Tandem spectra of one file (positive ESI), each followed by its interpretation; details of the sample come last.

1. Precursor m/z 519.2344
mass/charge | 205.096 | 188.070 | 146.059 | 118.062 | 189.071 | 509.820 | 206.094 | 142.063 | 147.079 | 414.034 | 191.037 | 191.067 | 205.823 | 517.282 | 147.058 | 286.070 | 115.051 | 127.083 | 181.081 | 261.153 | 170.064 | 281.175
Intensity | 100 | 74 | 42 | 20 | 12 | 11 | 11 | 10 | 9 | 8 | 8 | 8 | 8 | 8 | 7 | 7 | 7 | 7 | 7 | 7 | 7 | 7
label | C11H13N2O2+ | C11H10NO2+ | C9H8NO+ | - | - | - | C15H12N+ | C10H8N+ | C10H11O+ | - | - | - | - | - | - | - | C4H7N2O2+ | - | - | C10H21N4O4+ | - | -
Call: Ion formula probably C27H31N6O5+. (p = 0.51). Eluted at 54 s.
Possible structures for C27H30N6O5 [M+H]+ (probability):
- 20% NC(=O)CCC(NC(=O)C(N)Cc1c[nH]c2ccccc12)C(=O)NC(Cc1c[nH]c2ccccc12)C(=O)O
- 80% not listed

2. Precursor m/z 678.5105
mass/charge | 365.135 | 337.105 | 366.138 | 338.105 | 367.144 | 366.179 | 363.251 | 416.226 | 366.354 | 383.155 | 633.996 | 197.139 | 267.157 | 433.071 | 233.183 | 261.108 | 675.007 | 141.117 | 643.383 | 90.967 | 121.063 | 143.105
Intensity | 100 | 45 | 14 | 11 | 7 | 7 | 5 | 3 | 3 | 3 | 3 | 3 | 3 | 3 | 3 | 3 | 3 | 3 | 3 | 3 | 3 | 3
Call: Ion formula probably C36H73NO8P+. A better scan would help confirm this. Eluted at 386 s.

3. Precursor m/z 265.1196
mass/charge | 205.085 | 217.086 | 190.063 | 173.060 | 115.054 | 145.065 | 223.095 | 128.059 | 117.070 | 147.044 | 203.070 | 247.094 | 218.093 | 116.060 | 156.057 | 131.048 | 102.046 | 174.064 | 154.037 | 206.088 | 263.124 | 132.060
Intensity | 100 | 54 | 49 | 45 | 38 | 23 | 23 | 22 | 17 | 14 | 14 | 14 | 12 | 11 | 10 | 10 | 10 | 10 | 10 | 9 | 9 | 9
label | C12H13O3+ (CH4N2O lost) | - | - | C11H9O2+ (C2H8N2O2 lost) | C9H7+ (C4H10N2O4 lost) | C10H9O+ (C3H8N2O3 lost) | C12H15O4+ (CH2N2 lost) | - | C9H9+ (C4H8N2O4 lost) | C9H7O2+ (C4H10N2O2 lost) | C12H11O3+ (CH6N2O lost) | - | - | - | - | C9H7O+ (C4H10N2O3 lost) | - | - | - | - | - | -
Call: The ion is C13H17N2O4+. A better scan would help confirm this. (p = 0.90). Eluted at 215 s.

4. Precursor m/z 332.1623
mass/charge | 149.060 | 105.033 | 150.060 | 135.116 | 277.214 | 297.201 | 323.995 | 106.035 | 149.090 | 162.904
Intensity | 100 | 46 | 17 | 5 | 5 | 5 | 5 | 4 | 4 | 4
label | C9H9O2+ (C7H18ClNO2 lost) | C7H5O+ | - | C10H15+ (C6H12ClNO4 lost) | - | - | - | - | - | -
Call: C16H27ClNO4+; most likely C16H23ClO4 as [M+NH4]+. No structure assigned. A better scan would help confirm this. (p = 0.81). Eluted at 579 s.
Possible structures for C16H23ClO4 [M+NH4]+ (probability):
- 17% O=C(OCCOCCOCCCCCCl)c1ccccc1 (in silico)
- 83% not listed

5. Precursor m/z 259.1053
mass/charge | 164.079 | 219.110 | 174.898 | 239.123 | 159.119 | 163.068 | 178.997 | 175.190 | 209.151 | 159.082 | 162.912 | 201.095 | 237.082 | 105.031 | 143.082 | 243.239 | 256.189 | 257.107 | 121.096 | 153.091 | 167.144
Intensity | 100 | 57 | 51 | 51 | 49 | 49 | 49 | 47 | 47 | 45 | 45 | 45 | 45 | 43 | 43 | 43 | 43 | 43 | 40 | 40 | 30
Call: Ion formula probably C12H16N2NaO3+. Another ion of the same compound would help confirm this. Eluted at 248 s.

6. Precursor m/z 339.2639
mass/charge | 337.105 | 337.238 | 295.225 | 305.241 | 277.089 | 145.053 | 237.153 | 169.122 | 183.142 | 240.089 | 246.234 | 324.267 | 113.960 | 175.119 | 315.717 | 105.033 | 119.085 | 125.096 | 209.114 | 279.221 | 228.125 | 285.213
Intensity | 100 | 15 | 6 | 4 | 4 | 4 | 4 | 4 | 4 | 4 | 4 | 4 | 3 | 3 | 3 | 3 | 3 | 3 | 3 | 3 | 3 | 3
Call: Ion formula probably C19H35N2O3+. Another ion of the same compound would help confirm this. Some main peaks are unassigned, so the spectrum may be mixed. Eluted at 333 s.

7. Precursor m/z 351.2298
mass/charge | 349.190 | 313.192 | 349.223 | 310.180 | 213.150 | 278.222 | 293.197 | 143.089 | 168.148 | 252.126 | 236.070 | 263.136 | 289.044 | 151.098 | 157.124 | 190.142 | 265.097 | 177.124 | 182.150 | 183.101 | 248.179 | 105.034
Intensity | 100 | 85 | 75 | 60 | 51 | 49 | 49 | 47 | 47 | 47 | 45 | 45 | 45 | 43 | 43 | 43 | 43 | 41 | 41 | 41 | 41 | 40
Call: Ion formula probably C22H32NaO2+. Another ion of the same compound would help confirm this. Eluted at 261 s.

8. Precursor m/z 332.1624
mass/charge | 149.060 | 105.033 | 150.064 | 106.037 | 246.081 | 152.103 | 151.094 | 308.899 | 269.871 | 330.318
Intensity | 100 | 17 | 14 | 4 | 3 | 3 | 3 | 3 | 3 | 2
label | C9H9O2+ (C7H18ClNO2 lost) | C7H5O+ | - | - | - | - | - | - | - | -
Call: C16H27ClNO4+; most likely C16H23ClO4 as [M+NH4]+. No structure assigned. A better scan would help confirm this. (p = 0.78). Eluted at 575 s.
Possible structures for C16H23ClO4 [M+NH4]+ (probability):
- 15% O=C(OCCOCCOCCCCCCl)c1ccccc1 (in silico)
- 85% not listed

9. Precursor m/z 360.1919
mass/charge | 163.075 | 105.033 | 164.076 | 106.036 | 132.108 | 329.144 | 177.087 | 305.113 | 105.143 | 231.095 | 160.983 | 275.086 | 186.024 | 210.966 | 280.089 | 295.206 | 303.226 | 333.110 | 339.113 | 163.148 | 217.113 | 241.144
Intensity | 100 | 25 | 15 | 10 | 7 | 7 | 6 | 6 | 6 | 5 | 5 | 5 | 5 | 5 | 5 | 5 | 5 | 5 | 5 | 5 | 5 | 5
label | C10H11O2+ (C9H15N3O2 lost) | C7H5O+ | - | - | - | C18H21N2O4+ (CH5N lost) | C6H13N2O4+ (C13H13N lost) | - | - | - | - | - | - | - | - | - | - | - | - | C12H19+ (C7H7N3O4 lost) | - | C13H21O4+ (C6H5N3 lost)
Call: Ion formula probably C19H26N3O4+. Another ion of the same compound would help confirm this. (p = 0.58). Eluted at 102 s.

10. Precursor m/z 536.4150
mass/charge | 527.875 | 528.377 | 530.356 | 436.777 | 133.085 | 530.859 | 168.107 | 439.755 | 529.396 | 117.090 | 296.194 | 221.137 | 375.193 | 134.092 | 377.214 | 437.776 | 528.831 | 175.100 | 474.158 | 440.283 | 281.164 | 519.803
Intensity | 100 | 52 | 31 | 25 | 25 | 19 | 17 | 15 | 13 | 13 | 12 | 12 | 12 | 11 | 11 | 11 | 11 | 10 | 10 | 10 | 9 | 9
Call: Ion formula probably C28H58NO8+. Another ion of the same compound would help confirm this. Eluted at 396 s.

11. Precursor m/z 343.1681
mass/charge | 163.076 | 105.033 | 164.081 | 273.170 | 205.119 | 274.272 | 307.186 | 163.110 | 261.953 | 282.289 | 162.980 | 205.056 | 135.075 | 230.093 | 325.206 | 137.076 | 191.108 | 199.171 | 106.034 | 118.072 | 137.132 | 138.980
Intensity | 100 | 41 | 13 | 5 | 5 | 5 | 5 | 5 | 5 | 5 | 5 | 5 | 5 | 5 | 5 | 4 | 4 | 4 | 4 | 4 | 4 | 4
label | C10H11O2+ (C9H12N2O2 lost) | C7H5O+ | - | - | C8H17N2O4+ (C11H6 lost) | - | - | C11H15O+ (C8H8N2O3 lost) | - | - | - | - | C4H11N2O3+ | - | - | - | C12H15O2+ (C7H8N2O2 lost) | - | - | - | C10H17+ | -
Call: Ion formula probably C19H23N2O4+. A better scan would help confirm this. (p = 0.68). Eluted at 330 s.

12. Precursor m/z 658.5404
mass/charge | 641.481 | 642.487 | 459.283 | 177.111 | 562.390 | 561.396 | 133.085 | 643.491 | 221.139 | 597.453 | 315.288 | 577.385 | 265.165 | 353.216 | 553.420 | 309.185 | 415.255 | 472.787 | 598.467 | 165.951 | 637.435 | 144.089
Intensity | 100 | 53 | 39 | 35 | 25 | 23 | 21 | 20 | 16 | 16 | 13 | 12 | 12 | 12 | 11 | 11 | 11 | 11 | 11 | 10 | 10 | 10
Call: Ion formula probably C41H72NO5+. Eluted at 397 s.

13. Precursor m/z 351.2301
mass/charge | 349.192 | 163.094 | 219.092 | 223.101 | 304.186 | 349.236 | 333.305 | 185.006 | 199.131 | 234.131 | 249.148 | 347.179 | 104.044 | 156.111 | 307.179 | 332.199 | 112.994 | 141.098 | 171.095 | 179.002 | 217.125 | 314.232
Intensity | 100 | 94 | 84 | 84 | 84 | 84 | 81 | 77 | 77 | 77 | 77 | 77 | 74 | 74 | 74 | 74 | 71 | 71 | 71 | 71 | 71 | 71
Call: Ion formula probably C22H32NaO2+. Another ion of the same compound would help confirm this. Eluted at 264 s.

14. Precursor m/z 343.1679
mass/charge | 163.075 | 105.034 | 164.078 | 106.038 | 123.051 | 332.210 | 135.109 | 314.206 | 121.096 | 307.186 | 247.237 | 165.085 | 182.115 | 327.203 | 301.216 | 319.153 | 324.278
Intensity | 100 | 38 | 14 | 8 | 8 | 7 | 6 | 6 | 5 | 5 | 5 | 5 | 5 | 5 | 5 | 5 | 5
label | C10H11O2+ (C9H12N2O2 lost) | C7H5O+ | - | - | - | - | - | - | C4H13N2O2+ | - | - | C5H13N2O4+ (C14H10 lost) | C10H16NO2+ (C9H7NO2 lost) | - | - | - | -
Call: Ion formula probably C19H23N2O4+. A better scan would help confirm this. (p = 0.69). Eluted at 460 s.

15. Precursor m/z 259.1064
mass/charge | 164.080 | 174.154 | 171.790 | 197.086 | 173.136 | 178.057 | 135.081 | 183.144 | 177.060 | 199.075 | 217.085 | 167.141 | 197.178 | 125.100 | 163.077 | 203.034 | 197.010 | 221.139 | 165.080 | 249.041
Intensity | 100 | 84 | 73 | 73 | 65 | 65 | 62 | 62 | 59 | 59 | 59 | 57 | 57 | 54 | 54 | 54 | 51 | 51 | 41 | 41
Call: Ion formula probably C12H16N2NaO3+. Another ion of the same compound would help confirm this. Eluted at 253 s.

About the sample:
Organism or sample type: Homo sapiens
Instrument: maXis
Material: skin swab
Dataset: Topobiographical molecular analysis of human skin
